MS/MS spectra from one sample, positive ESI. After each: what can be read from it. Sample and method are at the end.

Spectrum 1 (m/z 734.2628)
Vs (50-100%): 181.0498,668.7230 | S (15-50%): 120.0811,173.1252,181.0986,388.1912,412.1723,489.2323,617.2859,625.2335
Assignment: Best ion formula, uncertain: C35H44NO16+. This scan alone may not settle the call. (p = 0.71). Observed at 221 s.

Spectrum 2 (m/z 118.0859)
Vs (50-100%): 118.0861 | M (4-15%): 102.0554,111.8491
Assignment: Ion formula C5H12NO2+; adduct and structure open. This scan alone may not settle the call. (p = 0.94). Observed at 224 s.

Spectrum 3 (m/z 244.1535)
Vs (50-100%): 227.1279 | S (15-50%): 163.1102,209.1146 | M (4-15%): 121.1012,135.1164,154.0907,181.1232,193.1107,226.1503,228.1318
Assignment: Best ion formula, uncertain: C12H22NO4+. (p = 0.78). Observed at 228 s.

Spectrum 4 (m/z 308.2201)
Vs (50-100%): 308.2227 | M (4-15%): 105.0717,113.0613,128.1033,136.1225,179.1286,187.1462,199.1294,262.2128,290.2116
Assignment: Best ion formula, uncertain: C18H30NO3+. This scan alone may not settle the call. Observed at 228 s.

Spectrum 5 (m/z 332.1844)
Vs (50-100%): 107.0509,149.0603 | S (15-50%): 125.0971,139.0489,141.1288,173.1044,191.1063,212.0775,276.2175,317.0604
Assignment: Best ion formula, uncertain: C19H26NO4+. This scan alone may not settle the call. Some main peaks are unassigned, so the spectrum may be mixed. Observed at 228 s.

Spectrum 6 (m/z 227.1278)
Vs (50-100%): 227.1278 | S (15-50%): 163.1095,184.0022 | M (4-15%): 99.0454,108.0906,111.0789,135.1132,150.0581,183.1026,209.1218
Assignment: Best ion formula, uncertain: C12H19O4+. Observed at 229 s.

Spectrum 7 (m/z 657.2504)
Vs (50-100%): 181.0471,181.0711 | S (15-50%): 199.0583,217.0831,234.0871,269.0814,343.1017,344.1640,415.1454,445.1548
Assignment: Best ion formula, uncertain: C34H41O13+. Another ion of the same compound would help confirm this. Observed at 231 s.

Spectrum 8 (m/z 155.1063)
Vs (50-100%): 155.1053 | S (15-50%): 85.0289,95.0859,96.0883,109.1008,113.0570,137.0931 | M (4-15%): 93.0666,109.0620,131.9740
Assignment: Ion formula C9H15O2+; adduct and structure open. This scan alone may not settle the call. Observed at 232 s.

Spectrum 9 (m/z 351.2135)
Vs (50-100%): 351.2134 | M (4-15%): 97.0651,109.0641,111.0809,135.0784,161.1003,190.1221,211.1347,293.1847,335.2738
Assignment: Best ion formula, uncertain: C20H31O5+. This scan alone may not settle the call. Observed at 232 s.

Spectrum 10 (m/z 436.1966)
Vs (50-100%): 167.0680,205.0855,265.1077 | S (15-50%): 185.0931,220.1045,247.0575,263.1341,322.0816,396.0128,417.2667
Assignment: Best ion formula, uncertain: C22H30NO8+. Observed at 232 s.

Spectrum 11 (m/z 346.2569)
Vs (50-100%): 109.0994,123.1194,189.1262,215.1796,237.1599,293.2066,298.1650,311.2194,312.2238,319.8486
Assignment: Best ion formula, uncertain: C18H36NO5+. This scan alone may not settle the call. Some main peaks are unassigned, so the spectrum may be mixed. Observed at 232 s.

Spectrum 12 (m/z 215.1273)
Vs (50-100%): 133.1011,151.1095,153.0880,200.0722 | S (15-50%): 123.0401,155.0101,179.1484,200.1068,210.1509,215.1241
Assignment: Best ion formula, uncertain: C11H19O4+. This scan alone may not settle the call. Some main peaks are unassigned, so the spectrum may be mixed. Observed at 235 s.

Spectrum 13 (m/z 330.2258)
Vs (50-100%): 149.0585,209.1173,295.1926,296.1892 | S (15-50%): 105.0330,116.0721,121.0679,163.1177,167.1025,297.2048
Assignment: Best ion formula, uncertain: C17H32NO5+. This scan alone may not settle the call. Some main peaks are unassigned, so the spectrum may be mixed. Observed at 235 s.

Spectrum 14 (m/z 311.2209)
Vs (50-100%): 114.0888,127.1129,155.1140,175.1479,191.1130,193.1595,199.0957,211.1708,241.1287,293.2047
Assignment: Best ion formula, uncertain: C18H31O4+. Some main peaks are unassigned, so the spectrum may be mixed. Observed at 236 s.

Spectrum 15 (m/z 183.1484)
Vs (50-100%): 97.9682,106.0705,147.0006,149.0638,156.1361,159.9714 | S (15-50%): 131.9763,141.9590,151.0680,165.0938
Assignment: Ion formula C10H19N2O+; adduct and structure open. This scan alone may not settle the call. Some main peaks are unassigned, so the spectrum may be mixed. Observed at 238 s.

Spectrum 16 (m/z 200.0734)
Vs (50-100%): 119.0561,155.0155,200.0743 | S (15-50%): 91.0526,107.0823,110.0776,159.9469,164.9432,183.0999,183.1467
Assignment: Best ion formula, uncertain: C9H14NO2S+. Some main peaks are unassigned, so the spectrum may be mixed. Observed at 239 s.

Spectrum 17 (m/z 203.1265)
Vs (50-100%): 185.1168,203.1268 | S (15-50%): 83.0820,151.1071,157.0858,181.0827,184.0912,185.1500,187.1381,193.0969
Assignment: Ion formula C10H19O4+; adduct and structure open. This scan alone may not settle the call. Some main peaks are unassigned, so the spectrum may be mixed. Observed at 242 s.

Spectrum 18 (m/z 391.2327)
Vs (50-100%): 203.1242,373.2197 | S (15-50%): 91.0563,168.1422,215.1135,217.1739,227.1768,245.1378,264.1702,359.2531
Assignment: Best ion formula, uncertain: C20H33F2O5+. This scan alone may not settle the call. Some main peaks are unassigned, so the spectrum may be mixed. Observed at 243 s.

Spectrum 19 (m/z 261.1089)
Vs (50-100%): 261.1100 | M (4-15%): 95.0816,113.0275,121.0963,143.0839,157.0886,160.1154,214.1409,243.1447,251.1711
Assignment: Best ion formula, uncertain: C13H18NaO4+. This scan alone may not settle the call. Observed at 244 s.

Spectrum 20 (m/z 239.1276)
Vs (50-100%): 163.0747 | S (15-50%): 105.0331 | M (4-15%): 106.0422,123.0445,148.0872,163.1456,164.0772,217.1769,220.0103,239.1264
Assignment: Ion C13H19O4+, likely [M+H]+ of C13H18O4; structure open. Likely class: Benzene and substituted derivatives. This scan alone may not settle the call. (p = 0.93). Observed at 250 s.
Ranked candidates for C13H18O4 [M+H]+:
1-(2-hydroxypropoxy)propan-2-yl benzoate, CC(O)COCC(C)OC(=O)c1ccccc1 0.30
3-(3-hydroxypropoxy)propyl benzoate, O=C(OCCCOCCCO)c1ccccc1 0.11
2-(2-hydroxypropoxy)propyl benzoate, CC(O)COC(C)COC(=O)c1ccccc1 0.05
1-(1-hydroxypropan-2-yloxy)propan-2-yl benzoate, CC(CO)OCC(C)OC(=O)c1ccccc1 0.05
2-(1-hydroxypropan-2-yloxy)propyl benzoate, CC(CO)OC(C)COC(=O)c1ccccc1 0.03
not listed 0.46

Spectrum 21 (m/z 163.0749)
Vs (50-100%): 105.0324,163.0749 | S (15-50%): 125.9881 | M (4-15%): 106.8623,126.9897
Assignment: Ion C10H11O2+, likely [M+H]+ of C10H10O2; structure open. (p = 0.79). Observed at 250 s.
Ranked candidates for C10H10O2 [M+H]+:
Allyl benzoate, C=CCOC(=O)c1ccccc1 0.25
Benzoylacetone, CC(=O)CC(=O)c1ccccc1 0.08
1-(7-methoxycyclohepta-1,3,4,6-tetraen-1-yl)ethanone, COC1=CC=C=CC=C1C(C)=O 0.06
not listed 0.61

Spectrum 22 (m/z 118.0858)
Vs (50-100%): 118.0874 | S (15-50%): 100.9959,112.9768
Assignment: Best ion formula, uncertain: C5H12NO2+. This scan alone may not settle the call. Observed at 252 s.

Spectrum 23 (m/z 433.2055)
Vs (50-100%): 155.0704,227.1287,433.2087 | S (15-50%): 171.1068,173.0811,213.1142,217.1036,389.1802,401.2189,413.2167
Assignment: Ion formula C20H33O10+; adduct and structure open. This scan alone may not settle the call. Some main peaks are unassigned, so the spectrum may be mixed. Observed at 254 s.

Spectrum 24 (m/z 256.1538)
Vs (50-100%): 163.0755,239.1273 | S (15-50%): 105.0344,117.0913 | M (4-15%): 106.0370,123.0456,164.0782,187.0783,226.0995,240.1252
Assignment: Ion C13H22NO4+, likely [M+NH4]+ of C13H18O4; structure open. Likely class: Benzene and substituted derivatives. This scan alone may not settle the call. (p = 0.90). Observed at 255 s.

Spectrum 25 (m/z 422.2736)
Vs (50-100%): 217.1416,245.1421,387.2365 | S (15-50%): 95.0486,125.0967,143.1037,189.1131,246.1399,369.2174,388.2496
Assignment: Ion formula C20H40NO8+; adduct and structure open. This scan alone may not settle the call. Some main peaks are unassigned, so the spectrum may be mixed. Observed at 255 s.

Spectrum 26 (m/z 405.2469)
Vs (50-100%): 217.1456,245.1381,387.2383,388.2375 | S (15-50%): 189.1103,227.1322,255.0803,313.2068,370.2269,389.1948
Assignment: Best ion formula, uncertain: C21H35F2O5+. This scan alone may not settle the call. Some main peaks are unassigned, so the spectrum may be mixed. Observed at 255 s.

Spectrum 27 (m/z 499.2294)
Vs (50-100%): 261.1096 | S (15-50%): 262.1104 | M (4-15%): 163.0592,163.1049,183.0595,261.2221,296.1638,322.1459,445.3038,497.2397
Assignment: Ion formula C26H36NaO8+; adduct and structure open. Another ion of the same compound would help confirm this. Observed at 256 s.

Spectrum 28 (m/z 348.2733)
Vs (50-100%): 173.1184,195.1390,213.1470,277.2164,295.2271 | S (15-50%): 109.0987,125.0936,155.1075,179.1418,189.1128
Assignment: Best ion formula, uncertain: C18H38NO5+. Some main peaks are unassigned, so the spectrum may be mixed. Observed at 257 s.

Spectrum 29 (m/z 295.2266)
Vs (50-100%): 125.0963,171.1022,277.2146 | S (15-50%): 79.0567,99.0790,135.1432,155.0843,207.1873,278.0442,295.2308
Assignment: Ion formula C18H31O3+; adduct and structure open. Some main peaks are unassigned, so the spectrum may be mixed. Observed at 257 s.

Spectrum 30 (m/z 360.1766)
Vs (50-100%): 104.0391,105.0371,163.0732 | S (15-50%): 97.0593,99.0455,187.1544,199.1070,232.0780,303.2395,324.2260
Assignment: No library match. No formula scored well. Observed at 261 s.

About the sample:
Sample origin: Homo sapiens
Instrument: maXis
This injection: method: C18 positive ESI, maXis Q-TOF; time: week 9; clinical group: healthy; material: skin swab, Arm; treatment: personal products resumed
Title: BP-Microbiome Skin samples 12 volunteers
